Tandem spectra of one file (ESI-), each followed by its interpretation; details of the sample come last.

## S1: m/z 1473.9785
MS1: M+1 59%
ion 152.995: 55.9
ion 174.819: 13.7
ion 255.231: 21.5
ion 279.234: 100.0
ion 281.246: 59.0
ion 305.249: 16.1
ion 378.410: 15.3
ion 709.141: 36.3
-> Tentative composition C83H143O17P2-. A better scan would help confirm this. Retention 15.2 min.

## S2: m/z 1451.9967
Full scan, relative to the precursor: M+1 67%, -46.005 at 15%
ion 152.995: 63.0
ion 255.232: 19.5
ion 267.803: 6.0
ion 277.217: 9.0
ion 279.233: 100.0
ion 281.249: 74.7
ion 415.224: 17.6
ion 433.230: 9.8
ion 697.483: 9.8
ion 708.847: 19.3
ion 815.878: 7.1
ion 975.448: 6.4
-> Tentative composition C81H145O17P2-. Retention 15.4 min.
Peak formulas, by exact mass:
  m/z 281.249 C18H33O2-
  m/z 279.233 C18H31O2-

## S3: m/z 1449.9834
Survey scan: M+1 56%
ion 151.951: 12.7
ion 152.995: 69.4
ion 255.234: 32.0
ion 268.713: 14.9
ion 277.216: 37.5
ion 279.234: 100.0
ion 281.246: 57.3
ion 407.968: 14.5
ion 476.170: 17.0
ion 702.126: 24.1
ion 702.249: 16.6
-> C81H143O17P2-; most likely C81H144O17P2 as [M-H]-. No structure assigned. Retention 15.5 min.
Peak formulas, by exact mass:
  m/z 279.234 C18H31O2-
  m/z 255.234 C16H31O2-
  m/z 152.995 C3H6O5P-

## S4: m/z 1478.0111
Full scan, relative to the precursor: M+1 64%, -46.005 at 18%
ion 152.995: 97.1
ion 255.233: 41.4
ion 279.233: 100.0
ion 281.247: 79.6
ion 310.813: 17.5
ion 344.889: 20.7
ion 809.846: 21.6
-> Tentative composition C83H145O17P2-. What was isolated is the M+2 isotope of that ion. Retention 15.3 min.

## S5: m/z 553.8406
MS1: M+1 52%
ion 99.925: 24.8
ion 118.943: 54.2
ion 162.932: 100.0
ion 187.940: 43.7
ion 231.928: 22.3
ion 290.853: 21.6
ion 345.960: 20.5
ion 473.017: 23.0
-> Reads as inorganic or metal-containing ion. Retention 15.8 min.

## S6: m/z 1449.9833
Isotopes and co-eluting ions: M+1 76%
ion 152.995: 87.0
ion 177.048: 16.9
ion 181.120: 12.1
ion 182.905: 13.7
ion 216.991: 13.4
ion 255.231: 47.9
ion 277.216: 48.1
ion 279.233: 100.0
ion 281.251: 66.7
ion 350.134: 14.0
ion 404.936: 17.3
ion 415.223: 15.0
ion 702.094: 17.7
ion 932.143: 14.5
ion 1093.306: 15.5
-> C81H143O17P2-; most likely C81H144O17P2 as [M-H]-. No structure assigned. Retention 15.4 min.

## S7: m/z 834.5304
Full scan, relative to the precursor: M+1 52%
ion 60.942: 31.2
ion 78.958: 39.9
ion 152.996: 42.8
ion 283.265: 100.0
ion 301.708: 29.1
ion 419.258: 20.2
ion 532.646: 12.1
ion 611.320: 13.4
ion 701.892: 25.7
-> C46H77NO10P-; most likely C46H78NO10P as [M-H]-. No structure assigned. A better scan would help confirm this. Retention 15.7 min.
Peak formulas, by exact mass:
  m/z 419.258 C21H40O6P-
  m/z 283.265 C18H35O2-
  m/z 152.996 C3H6O5P-

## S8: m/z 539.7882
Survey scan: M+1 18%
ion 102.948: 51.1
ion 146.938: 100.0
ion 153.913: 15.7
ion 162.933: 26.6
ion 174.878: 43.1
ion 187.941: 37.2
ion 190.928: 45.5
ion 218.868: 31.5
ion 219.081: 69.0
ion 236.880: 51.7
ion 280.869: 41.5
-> Reads as inorganic or metal-containing ion. Retention 15.4 min.

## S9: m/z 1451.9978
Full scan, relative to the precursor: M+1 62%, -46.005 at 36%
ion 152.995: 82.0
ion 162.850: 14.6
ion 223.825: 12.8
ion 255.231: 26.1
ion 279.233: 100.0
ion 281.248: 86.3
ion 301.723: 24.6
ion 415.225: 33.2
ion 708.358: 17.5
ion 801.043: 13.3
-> Tentative composition C81H145O17P2-. A better scan would help confirm this. Retention 15.7 min.

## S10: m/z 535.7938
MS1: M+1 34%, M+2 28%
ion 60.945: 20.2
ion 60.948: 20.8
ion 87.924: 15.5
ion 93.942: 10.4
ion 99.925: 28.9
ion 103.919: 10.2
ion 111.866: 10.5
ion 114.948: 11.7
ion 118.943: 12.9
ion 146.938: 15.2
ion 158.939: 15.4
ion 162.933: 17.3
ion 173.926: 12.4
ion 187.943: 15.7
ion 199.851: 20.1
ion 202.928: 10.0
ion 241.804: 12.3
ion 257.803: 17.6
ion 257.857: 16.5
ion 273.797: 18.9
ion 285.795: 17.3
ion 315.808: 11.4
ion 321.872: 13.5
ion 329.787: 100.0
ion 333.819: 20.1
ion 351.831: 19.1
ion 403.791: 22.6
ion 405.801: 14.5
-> Reads as inorganic or metal-containing ion. Retention 15.3 min.

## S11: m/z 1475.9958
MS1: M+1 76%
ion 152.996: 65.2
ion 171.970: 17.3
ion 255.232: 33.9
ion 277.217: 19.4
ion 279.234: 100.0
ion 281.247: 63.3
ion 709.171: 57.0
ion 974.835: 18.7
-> Tentative composition C83H145O17P2-. A better scan would help confirm this. Retention 15.3 min.
Peak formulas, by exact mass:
  m/z 279.234 C18H31O2-
  m/z 152.996 C3H6O5P-

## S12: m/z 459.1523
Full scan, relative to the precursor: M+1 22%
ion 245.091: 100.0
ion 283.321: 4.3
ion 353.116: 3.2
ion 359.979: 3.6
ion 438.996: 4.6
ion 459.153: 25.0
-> Ranked ion formulas (unconfirmed): C21H23N4O8- 0.12. Retention 15.7 min.

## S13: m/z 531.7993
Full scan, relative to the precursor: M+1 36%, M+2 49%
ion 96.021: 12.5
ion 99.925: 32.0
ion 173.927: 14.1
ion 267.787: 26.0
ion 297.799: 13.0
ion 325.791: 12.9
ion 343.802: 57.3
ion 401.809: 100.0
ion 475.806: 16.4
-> Reads as inorganic or metal-containing ion. Retention 15.8 min.

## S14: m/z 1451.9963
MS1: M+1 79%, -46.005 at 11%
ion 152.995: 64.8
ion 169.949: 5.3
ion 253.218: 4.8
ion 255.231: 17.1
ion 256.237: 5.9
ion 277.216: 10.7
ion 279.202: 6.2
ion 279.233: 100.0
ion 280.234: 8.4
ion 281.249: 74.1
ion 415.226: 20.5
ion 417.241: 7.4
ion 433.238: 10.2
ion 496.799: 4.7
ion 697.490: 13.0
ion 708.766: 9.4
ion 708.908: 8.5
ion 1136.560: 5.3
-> Tentative composition C81H143O17P2-. What was isolated is the M+2 isotope of that ion. Retention 15.2 min.

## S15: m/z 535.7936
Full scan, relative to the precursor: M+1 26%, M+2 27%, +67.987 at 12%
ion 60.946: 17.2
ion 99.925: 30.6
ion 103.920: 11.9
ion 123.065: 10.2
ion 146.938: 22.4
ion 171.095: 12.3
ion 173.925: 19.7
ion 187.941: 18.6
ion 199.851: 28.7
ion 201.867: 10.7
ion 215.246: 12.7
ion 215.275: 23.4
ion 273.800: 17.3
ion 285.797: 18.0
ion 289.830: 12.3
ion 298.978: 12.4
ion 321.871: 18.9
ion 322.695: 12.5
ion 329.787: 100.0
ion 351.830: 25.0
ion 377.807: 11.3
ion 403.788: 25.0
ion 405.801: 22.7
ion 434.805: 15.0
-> Reads as inorganic or metal-containing ion. Retention 15.9 min.

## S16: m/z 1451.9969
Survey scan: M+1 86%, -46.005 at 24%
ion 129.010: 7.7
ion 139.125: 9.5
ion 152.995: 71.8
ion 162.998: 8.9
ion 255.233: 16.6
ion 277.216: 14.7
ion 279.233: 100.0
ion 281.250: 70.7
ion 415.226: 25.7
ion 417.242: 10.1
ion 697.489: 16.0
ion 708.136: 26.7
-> Tentative composition C81H145O17P2-. A better scan would help confirm this. Retention 15.5 min.

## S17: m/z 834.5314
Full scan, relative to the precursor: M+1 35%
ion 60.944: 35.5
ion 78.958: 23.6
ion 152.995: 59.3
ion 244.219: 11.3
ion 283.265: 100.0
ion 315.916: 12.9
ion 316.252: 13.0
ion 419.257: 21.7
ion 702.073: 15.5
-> Tentative composition C46H77NO10P-. A better scan would help confirm this. Retention 15.4 min.

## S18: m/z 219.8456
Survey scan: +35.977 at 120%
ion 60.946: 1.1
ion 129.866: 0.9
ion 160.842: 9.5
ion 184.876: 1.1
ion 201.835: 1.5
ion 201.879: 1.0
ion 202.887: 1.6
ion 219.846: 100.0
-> Reads as inorganic or metal-containing ion. Retention 15.5 min.

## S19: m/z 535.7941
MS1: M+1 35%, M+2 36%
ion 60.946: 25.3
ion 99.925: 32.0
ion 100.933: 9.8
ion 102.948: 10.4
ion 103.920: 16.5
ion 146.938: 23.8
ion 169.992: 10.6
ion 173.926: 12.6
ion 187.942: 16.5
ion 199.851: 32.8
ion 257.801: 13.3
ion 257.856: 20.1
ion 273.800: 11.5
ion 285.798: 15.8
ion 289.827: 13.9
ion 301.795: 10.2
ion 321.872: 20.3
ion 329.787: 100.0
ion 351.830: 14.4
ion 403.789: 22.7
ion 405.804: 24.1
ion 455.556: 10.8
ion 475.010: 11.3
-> Reads as inorganic or metal-containing ion. Retention 15.7 min.

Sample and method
Species: Danio rerio
Mass spectrometer: Thermo Q Exactive HF-X Orbitrap
Preparation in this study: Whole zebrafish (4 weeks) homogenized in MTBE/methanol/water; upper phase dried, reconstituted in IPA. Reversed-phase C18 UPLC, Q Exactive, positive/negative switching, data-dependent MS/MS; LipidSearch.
Genotype: tango2 mutant
Material: muscle
Method: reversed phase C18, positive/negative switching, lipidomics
Time: 4 weeks
Run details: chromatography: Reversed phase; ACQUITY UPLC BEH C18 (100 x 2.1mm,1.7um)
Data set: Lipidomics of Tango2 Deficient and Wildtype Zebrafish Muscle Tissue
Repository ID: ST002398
